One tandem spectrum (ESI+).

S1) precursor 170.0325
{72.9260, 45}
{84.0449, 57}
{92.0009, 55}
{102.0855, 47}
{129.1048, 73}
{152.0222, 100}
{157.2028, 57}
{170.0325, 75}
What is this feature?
Ion formula probably C4H9KN3O2+. Another ion of the same compound would help confirm this. Elutes at 11.3 min. Energy setting: 53.

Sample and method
Organism: Mus musculus
Instrument: Thermo Q Exactive Orbitrap
Material: duodenum intestinal content
Sample: chromatography: HILIC; Merck SeQuant ZIC-HILIC (150 x 2.1 mm, 5 µm)
Title: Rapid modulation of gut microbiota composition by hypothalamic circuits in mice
